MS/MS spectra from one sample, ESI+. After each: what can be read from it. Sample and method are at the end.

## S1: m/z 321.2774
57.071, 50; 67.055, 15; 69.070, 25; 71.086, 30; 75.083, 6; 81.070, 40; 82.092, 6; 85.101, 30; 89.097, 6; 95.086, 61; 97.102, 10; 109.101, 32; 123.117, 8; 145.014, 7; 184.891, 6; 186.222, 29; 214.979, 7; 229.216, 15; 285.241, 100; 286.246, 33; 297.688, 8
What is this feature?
Best ion formula, uncertain: C21H37O2+. RT 10.5 min.
Peak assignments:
  57.071: C4H9+
  67.055: C5H7+
  69.070: C5H9+
  71.086: C5H11+
  81.070: C6H9+
  85.101: C6H13+
  95.086: C7H11+
  97.102: C7H13+
  109.101: C8H13+
  123.117: C9H15+
  229.216: C14H29O2+
Candidates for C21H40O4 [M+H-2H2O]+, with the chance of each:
  FAHFA 18:0/3:0, CCCCCCCCCCCCCCCCCC(=O)OC(C)C(=O)O (18%)
  not listed (82%)

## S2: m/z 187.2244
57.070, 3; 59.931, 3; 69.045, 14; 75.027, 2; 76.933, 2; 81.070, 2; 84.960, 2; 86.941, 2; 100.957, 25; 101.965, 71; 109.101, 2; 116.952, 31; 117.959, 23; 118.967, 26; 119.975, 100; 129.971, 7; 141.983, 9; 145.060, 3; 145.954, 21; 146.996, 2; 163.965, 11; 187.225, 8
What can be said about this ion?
Best ion formula, uncertain: C12H28N+. The selected precursor is its M+1 isotope peak. RT 14.2 min.

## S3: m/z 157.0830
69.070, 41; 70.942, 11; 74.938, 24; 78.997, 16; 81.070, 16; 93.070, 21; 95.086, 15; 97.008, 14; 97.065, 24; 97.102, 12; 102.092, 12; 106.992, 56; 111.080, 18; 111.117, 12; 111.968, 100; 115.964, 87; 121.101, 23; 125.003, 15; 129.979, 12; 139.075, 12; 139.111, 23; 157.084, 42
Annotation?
Best ion formula, uncertain: C6H14NaO3+. A better scan would help confirm this. Some main peaks are unassigned, so the spectrum may be mixed. RT 15.0 min.

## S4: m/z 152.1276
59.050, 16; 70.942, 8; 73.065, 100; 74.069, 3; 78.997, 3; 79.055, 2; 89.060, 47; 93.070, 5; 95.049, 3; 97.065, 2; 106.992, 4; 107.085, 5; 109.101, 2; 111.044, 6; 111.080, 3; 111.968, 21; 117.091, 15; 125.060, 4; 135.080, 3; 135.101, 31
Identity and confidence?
[M+NH4]+ of C6H14O3; a weak lead is 2-(2-Ethoxyethoxy)ethanol, CCOCCOCCO or something close to it. Class: Organooxygen compounds. RT 15.0 min.
Peak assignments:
  59.050: C3H7O+
  73.065: C4H9O+
  89.060: C4H9O2+
  117.091: C6H13O2+
  135.101: C6H15O3+
Candidates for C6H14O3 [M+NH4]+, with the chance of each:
  2-(2-Ethoxyethoxy)ethanol, CCOCCOCCO (39%)
  not listed (61%)

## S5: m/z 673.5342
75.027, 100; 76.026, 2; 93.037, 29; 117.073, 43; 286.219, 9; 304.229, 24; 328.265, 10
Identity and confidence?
Tentative formulas, best first: C38H77N2O3S2+ 0.10. RT 13.8 min.

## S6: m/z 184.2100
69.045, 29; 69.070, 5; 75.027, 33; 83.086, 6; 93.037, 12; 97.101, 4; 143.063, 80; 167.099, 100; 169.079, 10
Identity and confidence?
No annotation. RT 13.7 min.

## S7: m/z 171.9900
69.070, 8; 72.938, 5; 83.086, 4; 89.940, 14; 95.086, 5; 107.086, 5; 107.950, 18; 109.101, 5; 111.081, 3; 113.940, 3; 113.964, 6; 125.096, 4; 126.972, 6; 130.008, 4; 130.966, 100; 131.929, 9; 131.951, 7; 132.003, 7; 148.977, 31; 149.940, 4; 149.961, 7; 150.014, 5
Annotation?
Likely inorganic or metal-containing ion. RT 15.0 min.

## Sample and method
The study covers: Bacteria, Fungi
Acquired on: Q Exactive Plus
Setting: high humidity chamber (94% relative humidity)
Material: building material coupon swab
Study: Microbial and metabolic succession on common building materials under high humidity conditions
